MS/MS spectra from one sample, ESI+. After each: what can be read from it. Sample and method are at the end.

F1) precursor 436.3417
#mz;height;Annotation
57.071;4;C4H9+
71.087;11;
127.113;5;
149.023;100;C8H5O3+
150.029;4;
167.036;15;
-> C26H46NO4+; most likely C26H42O4 as [M+NH4]+. No structure assigned. (p = 0.93). Retention 31 s.
Structure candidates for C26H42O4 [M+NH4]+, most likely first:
0.11 Dinonyl phthalate, CCCCCCCCCOC(=O)c1ccccc1C(=O)OCCCCCCCCC
0.05 Octyl decyl phthalate, CCCCCCCCCCOC(=O)c1ccccc1C(=O)OCCCCCCCC
0.04 1-O-heptyl 2-O-undecyl benzene-1,2-dicarboxylate, CCCCCCCCCCCOC(=O)c1ccccc1C(=O)OCCCCCCC
0.03 bis(2-ethylheptyl) benzene-1,2-dicarboxylate, CCCCCC(CC)COC(=O)c1ccccc1C(=O)OCC(CC)CCCCC
0.77 none of these

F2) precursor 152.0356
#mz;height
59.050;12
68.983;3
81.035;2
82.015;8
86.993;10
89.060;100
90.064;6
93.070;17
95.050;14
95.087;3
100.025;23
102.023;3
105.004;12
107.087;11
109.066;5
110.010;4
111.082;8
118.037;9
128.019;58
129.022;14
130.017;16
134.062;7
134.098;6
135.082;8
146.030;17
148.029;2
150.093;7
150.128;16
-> Small ions: 89.060 C4H9O2+. Possible markers: 89.060 (polyethylene glycol unit). Retention 75 s.

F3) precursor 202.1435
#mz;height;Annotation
69.071;5;
74.098;4;
74.924;3;
81.071;16;
84.961;7;
85.030;3;
93.071;5;C7H9+ (loss of C3H11NO3)
95.087;11;C7H11+ (loss of C3H9NO3)
105.071;5;C8H9+ (loss of C2H11NO3)
107.086;40;C8H11+ (loss of C2H9NO3)
109.067;17;
109.103;3;
121.103;20;
123.082;6;C8H11O+ (loss of C2H9NO2)
123.118;4;
125.061;4;C7H9O2+ (loss of C3H11NO)
127.077;4;
128.952;4;
139.113;6;C9H15O+ (loss of CH5NO2)
141.092;3;
149.061;3;
149.096;43;C10H13O+ (loss of 2 H2O + NH3)
161.020;12;
167.107;100;C10H15O2+ (loss of H2O + NH3)
168.111;7;
185.083;5;
185.120;24;
200.202;3;
-> C10H20NO3+; most likely C10H16O3 as [M+NH4]+. No structure assigned. This scan alone may not settle the call. (p = 0.71). Retention 46 s.
Structure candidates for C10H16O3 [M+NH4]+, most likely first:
0.10 CC(=O)CCCCC1CCC(=O)O1 (in silico)
0.03 CC(=O)CCC1CC(=O)OC1(C)C
0.87 none of these

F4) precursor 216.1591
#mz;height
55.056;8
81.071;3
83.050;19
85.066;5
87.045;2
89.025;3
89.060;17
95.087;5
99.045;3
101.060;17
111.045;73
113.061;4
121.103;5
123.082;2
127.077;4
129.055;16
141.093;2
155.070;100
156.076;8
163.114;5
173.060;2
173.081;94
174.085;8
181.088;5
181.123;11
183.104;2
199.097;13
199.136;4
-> C11H22NO3+; most likely C11H18O3 as [M+NH4]+. No structure assigned. Retention 55 s.

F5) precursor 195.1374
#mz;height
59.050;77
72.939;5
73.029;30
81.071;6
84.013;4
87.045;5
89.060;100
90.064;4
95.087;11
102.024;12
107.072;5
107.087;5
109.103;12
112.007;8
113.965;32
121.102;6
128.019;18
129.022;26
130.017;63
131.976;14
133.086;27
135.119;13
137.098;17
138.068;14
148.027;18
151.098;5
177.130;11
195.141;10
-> C12H19O2+; most likely C12H18O2 as [M+H]+. No structure assigned. Retention 58 s.

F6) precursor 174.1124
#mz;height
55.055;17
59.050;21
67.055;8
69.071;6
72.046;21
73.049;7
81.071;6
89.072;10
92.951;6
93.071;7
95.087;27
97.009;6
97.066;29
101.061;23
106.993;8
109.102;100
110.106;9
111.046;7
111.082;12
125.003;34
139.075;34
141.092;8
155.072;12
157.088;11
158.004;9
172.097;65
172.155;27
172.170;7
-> C8H16NO3+; most likely C8H12O3 as [M+NH4]+. No structure assigned. Retention 65 s.

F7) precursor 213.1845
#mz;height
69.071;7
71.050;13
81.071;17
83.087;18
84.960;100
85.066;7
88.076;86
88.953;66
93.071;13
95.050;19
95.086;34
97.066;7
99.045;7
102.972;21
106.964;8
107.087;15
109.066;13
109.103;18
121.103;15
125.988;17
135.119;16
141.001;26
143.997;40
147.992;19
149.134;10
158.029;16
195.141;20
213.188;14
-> Best ion formula, uncertain: C13H25O2+. Much of the strong signal is not assigned to this ion. Retention 92 s.

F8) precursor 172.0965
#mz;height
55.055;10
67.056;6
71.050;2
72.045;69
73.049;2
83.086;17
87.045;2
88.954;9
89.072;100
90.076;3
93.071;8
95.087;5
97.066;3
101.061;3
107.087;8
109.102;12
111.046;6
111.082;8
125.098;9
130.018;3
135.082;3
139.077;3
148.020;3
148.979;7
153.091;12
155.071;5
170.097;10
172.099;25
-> Best ion formula, uncertain: C8H14NO3+. This spectrum alone may not be enough to confirm it. Retention 39 s.

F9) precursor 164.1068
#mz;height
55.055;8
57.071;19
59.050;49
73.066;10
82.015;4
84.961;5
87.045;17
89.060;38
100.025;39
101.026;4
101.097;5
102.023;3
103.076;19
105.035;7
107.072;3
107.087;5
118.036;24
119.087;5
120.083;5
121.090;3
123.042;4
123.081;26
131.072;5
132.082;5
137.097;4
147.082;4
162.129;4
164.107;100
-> Best ion formula, uncertain: C10H14NO+. Retention 60 s.

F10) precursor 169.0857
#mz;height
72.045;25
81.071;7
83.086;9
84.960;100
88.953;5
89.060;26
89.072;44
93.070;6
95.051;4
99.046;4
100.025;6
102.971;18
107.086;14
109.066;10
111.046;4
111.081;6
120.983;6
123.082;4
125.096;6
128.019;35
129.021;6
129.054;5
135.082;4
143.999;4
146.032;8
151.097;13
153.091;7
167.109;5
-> C9H13O3+; most likely C9H12O3 as [M+H]+. No structure assigned. Much of the strong signal is not assigned to this ion. Retention 87 s.

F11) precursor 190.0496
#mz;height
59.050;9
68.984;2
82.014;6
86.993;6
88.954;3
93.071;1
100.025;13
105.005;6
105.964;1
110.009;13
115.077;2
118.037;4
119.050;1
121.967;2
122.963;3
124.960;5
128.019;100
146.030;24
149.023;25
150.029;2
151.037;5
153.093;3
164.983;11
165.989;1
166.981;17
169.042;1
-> Best ion formula, uncertain: C10H8NO3+. This ion alone may not settle the call. Much of the strong signal is not assigned to this ion. Retention 37 s.

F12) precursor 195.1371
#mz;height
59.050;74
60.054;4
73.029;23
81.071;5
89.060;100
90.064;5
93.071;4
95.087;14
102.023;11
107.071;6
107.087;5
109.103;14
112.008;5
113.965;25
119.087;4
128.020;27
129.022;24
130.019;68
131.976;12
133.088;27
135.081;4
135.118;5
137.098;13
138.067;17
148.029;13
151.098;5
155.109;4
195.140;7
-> C12H19O2+; most likely C12H18O2 as [M+H]+. No structure assigned. Retention 91 s.

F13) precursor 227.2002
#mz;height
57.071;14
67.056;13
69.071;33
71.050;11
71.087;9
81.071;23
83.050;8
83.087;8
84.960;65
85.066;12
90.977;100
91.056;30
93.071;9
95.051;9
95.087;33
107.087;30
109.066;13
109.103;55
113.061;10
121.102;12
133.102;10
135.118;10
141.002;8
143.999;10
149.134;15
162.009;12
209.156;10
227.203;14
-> C14H27O2+; most likely C14H26O2 as [M+H]+. No structure assigned. Much of the strong signal is not assigned to this ion. Retention 69 s.

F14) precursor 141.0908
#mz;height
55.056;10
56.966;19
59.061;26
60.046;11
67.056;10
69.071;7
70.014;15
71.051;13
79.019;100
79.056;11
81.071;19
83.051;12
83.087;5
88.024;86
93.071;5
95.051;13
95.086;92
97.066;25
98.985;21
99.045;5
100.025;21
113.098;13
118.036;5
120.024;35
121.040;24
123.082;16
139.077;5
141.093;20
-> Losses from the precursor: CH2O2 to 95.086, C2H4O2 to 81.071. Small ions: 95.086 C7H11+, 81.071 C6H9+. Retention 65 s.

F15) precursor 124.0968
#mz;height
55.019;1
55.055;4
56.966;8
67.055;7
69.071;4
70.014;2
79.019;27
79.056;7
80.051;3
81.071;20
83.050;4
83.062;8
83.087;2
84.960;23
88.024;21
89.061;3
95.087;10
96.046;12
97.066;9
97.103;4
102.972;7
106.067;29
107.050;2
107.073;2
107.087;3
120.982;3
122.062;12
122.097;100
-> Unassigned. Retention 38 s.

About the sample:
Species named by the depositors: Law enforcement seizures, Powder
Extract: methanol
Material: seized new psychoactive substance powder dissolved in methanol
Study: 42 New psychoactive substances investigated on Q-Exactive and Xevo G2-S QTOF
